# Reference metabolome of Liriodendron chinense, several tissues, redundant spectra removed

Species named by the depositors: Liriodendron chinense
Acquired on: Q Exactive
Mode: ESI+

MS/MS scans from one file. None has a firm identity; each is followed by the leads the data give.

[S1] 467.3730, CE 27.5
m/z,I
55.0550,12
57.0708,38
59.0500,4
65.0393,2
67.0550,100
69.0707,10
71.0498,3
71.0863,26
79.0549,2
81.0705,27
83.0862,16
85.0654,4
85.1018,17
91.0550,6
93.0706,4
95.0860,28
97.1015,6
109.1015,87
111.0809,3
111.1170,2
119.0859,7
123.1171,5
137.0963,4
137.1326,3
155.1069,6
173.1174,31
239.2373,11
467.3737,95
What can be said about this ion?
Ion formula probably C28H51O5+.
Peaks: 467.3737 C28H51O5+ precursor | 239.2373 C16H31O+ | 173.1174 C9H17O3+ | 155.1069 C9H15O2+ | 137.0963 C9H13O+ | 123.1171 C9H15+ | 119.0859 C9H11+ | 109.1015 C8H13+ | 97.1015 C7H13+ | 95.0860 C7H11+ | 93.0706 C7H9+ | 91.0550 C7H7+ | 85.1018 C6H13+ | 83.0862 C6H11+ | 81.0705 C6H9+ | 71.0863 C5H11+ | 69.0707 C5H9+ | 67.0550 C5H7+ | 59.0500 C3H7O+ | 57.0708 C4H9+ | 55.0550 C4H7+

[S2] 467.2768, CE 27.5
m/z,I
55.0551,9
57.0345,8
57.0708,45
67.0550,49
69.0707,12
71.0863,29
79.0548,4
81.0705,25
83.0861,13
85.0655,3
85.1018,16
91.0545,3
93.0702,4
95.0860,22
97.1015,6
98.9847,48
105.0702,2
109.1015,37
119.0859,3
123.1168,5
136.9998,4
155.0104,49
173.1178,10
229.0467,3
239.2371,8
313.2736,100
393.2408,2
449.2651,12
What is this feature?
Ion formula probably C22H44O8P+.
Peaks: 313.2736 C19H37O3+ (C3H7O5P lost) | 239.2371 C16H31O+ | 173.1178 C9H17O3+ | 155.0104 C3H8O5P+ | 136.9998 C3H6O4P+ | 123.1168 C9H15+ | 109.1015 C8H13+ | 98.9847 H4O4P+ | 97.1015 C7H13+ | 95.0860 C7H11+ | 85.1018 C6H13+ | 83.0861 C6H11+ | 81.0705 C6H9+ | 71.0863 C5H11+ | 69.0707 C5H9+ | 67.0550 C5H7+ | 57.0708 C4H9+ | 57.0345 C3H5O+ | 55.0551 C4H7+

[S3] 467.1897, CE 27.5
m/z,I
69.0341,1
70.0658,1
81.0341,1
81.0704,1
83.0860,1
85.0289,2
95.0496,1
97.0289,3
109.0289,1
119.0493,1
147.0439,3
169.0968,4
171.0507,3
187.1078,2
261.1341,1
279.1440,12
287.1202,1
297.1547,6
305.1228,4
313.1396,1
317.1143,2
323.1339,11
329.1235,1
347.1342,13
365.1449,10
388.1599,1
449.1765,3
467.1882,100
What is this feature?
Low-mass fragments fit 109.0289 C6H5O2+, 97.0289 C5H5O2+, 95.0496 C6H7O+, 85.0289 C4H5O2+, 83.0860 C6H11+, 81.0704 C6H9+. Candidate ion formulas, none certain: C22H28N4NaO6+ 0.10. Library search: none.

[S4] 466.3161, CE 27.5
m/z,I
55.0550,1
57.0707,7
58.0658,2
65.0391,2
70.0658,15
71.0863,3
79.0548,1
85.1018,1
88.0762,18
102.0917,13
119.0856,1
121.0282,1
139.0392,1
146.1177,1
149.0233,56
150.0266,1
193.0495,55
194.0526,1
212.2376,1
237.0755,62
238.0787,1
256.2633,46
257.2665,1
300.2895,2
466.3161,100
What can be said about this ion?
Candidate ion formulas, none certain: C26H44NO6+ 0.86. Under C26H44NO6+: fragments: 256.2633 C16H34NO+, 237.0755 C12H13O5+, 193.0495 C10H9O4+, 149.0233 C8H5O3+, 102.0917 C5H12NO+, 88.0762 C4H10NO+, 71.0863 C5H11+, 70.0658 C4H8N+, 57.0707 C4H9+. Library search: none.

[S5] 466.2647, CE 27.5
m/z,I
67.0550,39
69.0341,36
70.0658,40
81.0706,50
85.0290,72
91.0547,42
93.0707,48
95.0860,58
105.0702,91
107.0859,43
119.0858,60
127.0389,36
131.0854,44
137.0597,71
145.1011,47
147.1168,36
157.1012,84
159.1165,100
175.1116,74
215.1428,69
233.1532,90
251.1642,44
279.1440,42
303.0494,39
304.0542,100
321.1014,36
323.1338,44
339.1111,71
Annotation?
The ion is C21H40NO10+. Class: Prenol lipids.
Peaks: 323.1338 C13H23O9+ (C8H17NO lost) | 279.1440 C12H23O7+ (C9H17NO3 lost) | 251.1642 C15H23O3+ | 233.1532 C15H21O2+ | 215.1428 C15H19O+ | 175.1116 C12H15O+ | 159.1165 C12H15+ | 157.1012 C12H13+ | 147.1168 C11H15+ | 145.1011 C11H13+ | 137.0597 C8H9O2+ | 131.0854 C10H11+ | 127.0389 C6H7O3+ | 119.0858 C9H11+ | 107.0859 C8H11+ | 105.0702 C8H9+ | 95.0860 C7H11+ | 93.0707 C7H9+ | 91.0547 C7H7+ | 85.0290 C4H5O2+ | 81.0706 C6H9+ | 69.0341 C4H5O+ | 67.0550 C5H7+

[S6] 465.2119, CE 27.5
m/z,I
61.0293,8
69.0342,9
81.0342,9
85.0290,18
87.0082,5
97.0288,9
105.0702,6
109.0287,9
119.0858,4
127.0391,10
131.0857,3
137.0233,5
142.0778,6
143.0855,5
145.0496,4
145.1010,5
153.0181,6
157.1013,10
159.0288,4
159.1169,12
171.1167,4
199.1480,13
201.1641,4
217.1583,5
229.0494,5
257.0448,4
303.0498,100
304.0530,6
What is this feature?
Low-mass fragments fit 159.1169 C12H15+, 157.1013 C12H13+, 153.0181 C7H5O4+, 127.0391 C6H7O3+, 109.0287 C6H5O2+, 105.0702 C8H9+, 97.0288 C5H5O2+, 85.0290 C4H5O2+. Candidate ion formulas, none certain: C24H33O9+ 0.48. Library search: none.

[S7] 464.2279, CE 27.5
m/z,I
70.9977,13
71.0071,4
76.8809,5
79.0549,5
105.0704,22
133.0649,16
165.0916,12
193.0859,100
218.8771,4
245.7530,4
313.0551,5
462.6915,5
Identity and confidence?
Ion C24H34NO8+, likely [M+NH4]+ of C24H30O8; structure open.
Peaks: 193.0859 C11H13O3+ | 165.0916 C10H13O2+ | 133.0649 C9H9O+ | 105.0704 C8H9+ | 79.0549 C6H7+

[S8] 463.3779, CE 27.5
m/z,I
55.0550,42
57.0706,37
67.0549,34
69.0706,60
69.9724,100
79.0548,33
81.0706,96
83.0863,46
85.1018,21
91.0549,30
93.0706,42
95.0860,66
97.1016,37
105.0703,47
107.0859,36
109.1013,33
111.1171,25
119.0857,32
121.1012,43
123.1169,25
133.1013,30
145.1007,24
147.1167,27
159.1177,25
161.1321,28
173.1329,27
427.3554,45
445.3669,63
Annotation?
Ion C29H51O4+, likely [M+H]+ of C29H50O4; structure open.
Peaks: 445.3669 C29H49O3+ (H2O lost) | 173.1329 C13H17+ | 161.1321 C12H17+ | 159.1177 C12H15+ | 147.1167 C11H15+ | 145.1007 C11H13+ | 133.1013 C10H13+ | 123.1169 C9H15+ | 121.1012 C9H13+ | 119.0857 C9H11+ | 111.1171 C8H15+ | 109.1013 C8H13+ | 107.0859 C8H11+ | 105.0703 C8H9+ | 97.1016 C7H13+ | 95.0860 C7H11+ | 93.0706 C7H9+ | 91.0549 C7H7+ | 85.1018 C6H13+ | 83.0863 C6H11+ | 81.0706 C6H9+ | 79.0548 C6H7+ | 69.0706 C5H9+ | 67.0549 C5H7+ | 57.0706 C4H9+ | 55.0550 C4H7+

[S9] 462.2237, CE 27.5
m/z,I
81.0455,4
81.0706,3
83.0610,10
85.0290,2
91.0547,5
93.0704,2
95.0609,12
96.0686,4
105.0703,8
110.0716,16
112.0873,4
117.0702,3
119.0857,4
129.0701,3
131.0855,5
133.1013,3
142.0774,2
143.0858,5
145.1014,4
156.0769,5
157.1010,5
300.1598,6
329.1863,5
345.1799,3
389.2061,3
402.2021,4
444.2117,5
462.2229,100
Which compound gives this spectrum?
Ion formula probably C23H32N3O7+.
Peaks: 462.2229 C23H32N3O7+ precursor | 402.2021 C21H28N3O5+ (C2H4O2 lost) | 329.1863 C19H25N2O3+ (C4H7NO4 lost) | 300.1598 C18H22NO3+ (C5H10N2O4 lost) | 157.1010 C12H13+ | 156.0769 C6H10N3O2+ | 145.1014 C11H13+ | 143.0858 C11H11+ | 142.0774 C11H10+• | 133.1013 C10H13+ | 131.0855 C10H11+ | 129.0701 C10H9+ | 119.0857 C9H11+ | 117.0702 C9H9+ | 112.0873 C5H10N3+ | 110.0716 C5H8N3+ | 105.0703 C8H9+ | 95.0609 C5H7N2+ | 93.0704 C7H9+ | 91.0547 C7H7+ | 85.0290 C4H5O2+ | 83.0610 C4H7N2+ | 81.0706 C6H9+ | 81.0455 C4H5N2+

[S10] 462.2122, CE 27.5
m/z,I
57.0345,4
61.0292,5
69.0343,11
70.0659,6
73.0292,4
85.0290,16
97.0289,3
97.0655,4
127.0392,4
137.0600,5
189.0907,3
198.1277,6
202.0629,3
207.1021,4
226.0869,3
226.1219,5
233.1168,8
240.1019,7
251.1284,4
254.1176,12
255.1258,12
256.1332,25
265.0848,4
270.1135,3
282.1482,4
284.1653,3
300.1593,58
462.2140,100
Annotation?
Ion C24H32NO8+, likely [M+H]+ of C24H31NO8; structure open.
Peaks: 462.2140 C24H32NO8+ precursor | 300.1593 C18H22NO3+ (C6H10O5 lost) | 284.1653 C18H22NO2+ (C6H10O6 lost) | 282.1482 C18H20NO2+ (C6H12O6 lost) | 270.1135 C16H16NO3+ (C8H16O5 lost) | 256.1332 C16H18NO2+ | 255.1258 C16H17NO2+• | 254.1176 C16H16NO2+ | 251.1284 C14H19O4+ | 240.1019 C15H14NO2+ | 233.1168 C14H17O3+ | 226.1219 C15H16NO+ | 226.0869 C14H12NO2+ | 207.1021 C12H15O3+ | 198.1277 C14H16N+ | 189.0907 C12H13O2+ | 137.0600 C8H9O2+ | 127.0392 C6H7O3+ | 97.0655 C6H9O+ | 97.0289 C5H5O2+ | 85.0290 C4H5O2+ | 73.0292 C3H5O2+ | 70.0659 C4H8N+ | 69.0343 C4H5O+ | 61.0292 C2H5O2+ | 57.0345 C3H5O+
Possible structures for C24H31NO8 [M+H]+ (probability): 0.21 grycoerysodine, COc1cc2c(cc1OC1OC(CO)C(O)C(O)C1O)CCN1CC=C3C=CC(OC)CC321 | 0.79 none of these

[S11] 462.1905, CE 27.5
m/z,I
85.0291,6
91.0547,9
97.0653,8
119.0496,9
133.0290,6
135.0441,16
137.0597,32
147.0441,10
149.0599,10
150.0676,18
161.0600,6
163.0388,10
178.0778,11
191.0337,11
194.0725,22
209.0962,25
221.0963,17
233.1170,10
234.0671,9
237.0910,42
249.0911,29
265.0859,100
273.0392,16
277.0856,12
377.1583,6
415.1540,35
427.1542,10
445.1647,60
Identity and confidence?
Ion formula probably C27H28NO6+.
Peaks: 445.1647 C27H25O6+ (NH3 lost) | 427.1542 C27H23O5+ (H2O + NH3 lost) | 415.1540 C26H23O5+ (CH5NO lost) | 277.0856 C18H13O3+ (C9H15NO3 lost) | 273.0392 C14H9O6+ (C13H19N lost) | 265.0859 C17H13O3+ (C10H15NO3 lost) | 249.0911 C17H13O2+ | 237.0910 C16H13O2+ | 233.1170 C14H17O3+ | 221.0963 C16H13O+ | 209.0962 C15H13O+ | 194.0725 C14H10O+• | 191.0337 C10H7O4+ | 178.0778 C14H10+• | 163.0388 C9H7O3+ | 161.0600 C10H9O2+ | 150.0676 C9H10O2+• | 149.0599 C9H9O2+ | 147.0441 C9H7O2+ | 137.0597 C8H9O2+ | 135.0441 C8H7O2+ | 133.0290 C8H5O2+ | 119.0496 C8H7O+ | 97.0653 C6H9O+ | 91.0547 C7H7+ | 85.0291 C4H5O2+

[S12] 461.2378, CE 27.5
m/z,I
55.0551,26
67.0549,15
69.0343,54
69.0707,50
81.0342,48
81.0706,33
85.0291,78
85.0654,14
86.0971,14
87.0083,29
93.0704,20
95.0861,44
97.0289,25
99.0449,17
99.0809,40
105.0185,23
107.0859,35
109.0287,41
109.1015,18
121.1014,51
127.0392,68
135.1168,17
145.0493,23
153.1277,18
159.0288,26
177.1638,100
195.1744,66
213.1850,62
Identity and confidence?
Low-mass fragments fit 159.0288 C6H7O5+, 153.1277 C10H17O+, 135.1168 C10H15+, 127.0392 C6H7O3+, 121.1014 C9H13+, 109.1015 C8H13+, 109.0287 C6H5O2+, 107.0859 C8H11+, 105.0185 C3H5O4+, 99.0809 C6H11O+, 97.0289 C5H5O2+, 93.0704 C7H9+. Formula: undetermined. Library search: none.

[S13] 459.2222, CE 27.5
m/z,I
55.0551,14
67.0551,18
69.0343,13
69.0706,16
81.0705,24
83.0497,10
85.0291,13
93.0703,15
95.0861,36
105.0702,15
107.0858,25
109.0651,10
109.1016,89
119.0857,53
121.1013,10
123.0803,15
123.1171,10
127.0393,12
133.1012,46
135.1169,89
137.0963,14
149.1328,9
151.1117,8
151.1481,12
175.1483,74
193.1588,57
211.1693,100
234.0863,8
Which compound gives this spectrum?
[M+H]+ of C22H34O10; a weak lead is CC1=CC(=O)CC(C)(C)C1CCC(C)OC1OC(COC(=O)CC(=O)O)C(O)C(O)C1O or something close to it. Class: Fatty Acyls.
Peaks: 211.1693 C13H23O2+ | 193.1588 C13H21O+ | 175.1483 C13H19+ | 151.1481 C11H19+ | 151.1117 C10H15O+ | 149.1328 C11H17+ | 137.0963 C9H13O+ | 135.1169 C10H15+ | 133.1012 C10H13+ | 127.0393 C6H7O3+ | 123.1171 C9H15+ | 123.0803 C8H11O+ | 121.1013 C9H13+ | 119.0857 C9H11+ | 109.1016 C8H13+ | 109.0651 C7H9O+ | 107.0858 C8H11+ | 105.0702 C8H9+ | 95.0861 C7H11+ | 93.0703 C7H9+ | 85.0291 C4H5O2+ | 83.0497 C5H7O+ | 81.0705 C6H9+ | 69.0706 C5H9+ | 69.0343 C4H5O+ | 67.0551 C5H7+ | 55.0551 C4H7+
Possible structures for C22H34O10 [M+H]+ (probability): 0.68 CC1=CC(=O)CC(C)(C)C1CCC(C)OC1OC(COC(=O)CC(=O)O)C(O)C(O)C1O | 0.32 none of these

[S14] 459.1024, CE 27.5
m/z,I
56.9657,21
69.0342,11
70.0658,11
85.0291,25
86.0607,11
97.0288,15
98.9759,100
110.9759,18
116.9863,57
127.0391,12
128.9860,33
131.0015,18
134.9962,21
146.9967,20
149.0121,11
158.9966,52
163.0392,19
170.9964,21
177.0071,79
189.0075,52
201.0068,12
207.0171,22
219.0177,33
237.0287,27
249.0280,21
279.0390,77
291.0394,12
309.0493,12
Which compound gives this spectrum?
Losses from the precursor: C6H12O6 to 279.0390, C12H20O10 to 134.9962. Low-mass fragments fit 127.0391 C6H7O3+, 97.0288 C5H5O2+. Formula: undetermined. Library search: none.

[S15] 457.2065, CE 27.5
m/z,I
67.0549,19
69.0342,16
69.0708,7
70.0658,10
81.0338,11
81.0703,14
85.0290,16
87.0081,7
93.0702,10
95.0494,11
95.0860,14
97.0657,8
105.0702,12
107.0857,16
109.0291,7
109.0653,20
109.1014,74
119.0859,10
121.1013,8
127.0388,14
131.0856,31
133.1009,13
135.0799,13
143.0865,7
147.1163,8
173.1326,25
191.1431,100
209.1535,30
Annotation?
Ion C22H33O10+, likely [M+H]+ of C22H32O10; structure open.
Peaks: 209.1535 C13H21O2+ | 191.1431 C13H19O+ | 173.1326 C13H17+ | 147.1163 C11H15+ | 143.0865 C11H11+ | 135.0799 C9H11O+ | 133.1009 C10H13+ | 131.0856 C10H11+ | 127.0388 C6H7O3+ | 121.1013 C9H13+ | 119.0859 C9H11+ | 109.1014 C8H13+ | 109.0653 C7H9O+ | 109.0291 C6H5O2+ | 107.0857 C8H11+ | 105.0702 C8H9+ | 97.0657 C6H9O+ | 95.0860 C7H11+ | 95.0494 C6H7O+ | 93.0702 C7H9+ | 87.0081 C3H3O3+ | 85.0290 C4H5O2+ | 81.0703 C6H9+ | 81.0338 C5H5O+ | 69.0708 C5H9+ | 69.0342 C4H5O+ | 67.0549 C5H7+
Possible structures for C22H32O10 [M+H]+ (probability): 0.11 CC1=CC(=O)CC(C)(C)C1C=CC(C)OC1OC(COC(=O)CC(=O)O)C(O)C(O)C1O (in silico) | 0.89 none of these

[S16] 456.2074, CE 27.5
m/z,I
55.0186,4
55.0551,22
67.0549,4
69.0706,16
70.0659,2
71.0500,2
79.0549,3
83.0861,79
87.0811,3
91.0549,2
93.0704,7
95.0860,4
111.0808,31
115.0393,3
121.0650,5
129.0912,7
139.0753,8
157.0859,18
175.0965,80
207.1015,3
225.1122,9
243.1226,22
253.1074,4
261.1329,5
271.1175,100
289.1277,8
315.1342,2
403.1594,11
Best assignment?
Low-mass fragments fit 157.0859 C8H13O3+, 129.0912 C7H13O2+, 111.0808 C7H11O+, 93.0704 C7H9+. Formula: undetermined. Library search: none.

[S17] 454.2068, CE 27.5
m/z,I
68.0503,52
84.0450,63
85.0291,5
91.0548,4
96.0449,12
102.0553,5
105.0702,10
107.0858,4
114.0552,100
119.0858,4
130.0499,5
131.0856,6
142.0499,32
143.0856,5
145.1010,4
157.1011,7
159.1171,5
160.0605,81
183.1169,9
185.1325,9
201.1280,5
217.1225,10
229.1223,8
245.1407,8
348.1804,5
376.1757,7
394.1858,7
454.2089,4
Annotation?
Ion formula probably C22H32NO9+.
Peaks: 454.2089 C22H32NO9+ precursor | 394.1858 C20H28NO7+ (C2H4O2 lost) | 376.1757 C20H26NO6+ (C2H6O3 lost) | 348.1804 C19H26NO5+ (C3H6O4 lost) | 229.1223 C15H17O2+ | 217.1225 C14H17O2+ | 201.1280 C14H17O+ | 185.1325 C14H17+ | 183.1169 C14H15+ | 160.0605 C6H10NO4+ | 159.1171 C12H15+ | 157.1011 C12H13+ | 143.0856 C11H11+ | 142.0499 C6H8NO3+ | 131.0856 C10H11+ | 130.0499 C5H8NO3+ | 119.0858 C9H11+ | 114.0552 C5H8NO2+ | 107.0858 C8H11+ | 105.0702 C8H9+ | 102.0553 C4H8NO2+ | 96.0449 C5H6NO+ | 91.0548 C7H7+ | 85.0291 C4H5O2+ | 84.0450 C4H6NO+ | 68.0503 C4H6N+

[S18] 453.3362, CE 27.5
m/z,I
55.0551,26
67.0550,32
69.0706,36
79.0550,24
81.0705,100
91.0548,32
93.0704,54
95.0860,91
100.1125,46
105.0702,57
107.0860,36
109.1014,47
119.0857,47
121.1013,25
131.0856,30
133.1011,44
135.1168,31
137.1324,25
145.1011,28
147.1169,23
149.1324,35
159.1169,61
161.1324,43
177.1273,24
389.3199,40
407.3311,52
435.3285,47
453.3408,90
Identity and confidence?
Losses from the precursor: CH2O2 to 407.3311, CH2O2 + H2O to 389.3199. Low-mass fragments fit 161.1324 C12H17+, 159.1169 C12H15+, 149.1324 C11H17+, 147.1169 C11H15+, 145.1011 C11H13+, 137.1324 C10H17+, 135.1168 C10H15+, 133.1011 C10H13+, 131.0856 C10H11+, 121.1013 C9H13+, 119.0857 C9H11+, 109.1014 C8H13+, 107.0860 C8H11+, 105.0702 C8H9+, 100.1125 C6H14N+, 95.0860 C7H11+, 93.0704 C7H9+, 91.0548 C7H7+. Often a marker: 91.0548 (benzyl or tropylium); isomers are possible. Formula: undetermined. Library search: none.

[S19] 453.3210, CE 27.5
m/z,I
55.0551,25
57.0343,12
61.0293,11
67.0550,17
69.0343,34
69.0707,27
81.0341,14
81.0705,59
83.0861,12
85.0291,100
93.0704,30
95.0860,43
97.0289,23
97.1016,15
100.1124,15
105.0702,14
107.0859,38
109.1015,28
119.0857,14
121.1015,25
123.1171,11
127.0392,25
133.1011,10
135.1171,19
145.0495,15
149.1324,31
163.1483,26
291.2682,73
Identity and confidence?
Ion C26H45O6+, likely [M+H]+ of C26H44O6; structure open.
Peaks: 291.2682 C20H35O+ (C6H10O5 lost) | 163.1483 C12H19+ | 149.1324 C11H17+ | 145.0495 C6H9O4+ | 135.1171 C10H15+ | 133.1011 C10H13+ | 127.0392 C6H7O3+ | 123.1171 C9H15+ | 121.1015 C9H13+ | 119.0857 C9H11+ | 109.1015 C8H13+ | 107.0859 C8H11+ | 105.0702 C8H9+ | 97.1016 C7H13+ | 97.0289 C5H5O2+ | 95.0860 C7H11+ | 93.0704 C7H9+ | 85.0291 C4H5O2+ | 83.0861 C6H11+ | 81.0705 C6H9+ | 81.0341 C5H5O+ | 69.0707 C5H9+ | 69.0343 C4H5O+ | 67.0550 C5H7+ | 61.0293 C2H5O2+ | 57.0343 C3H5O+ | 55.0551 C4H7+
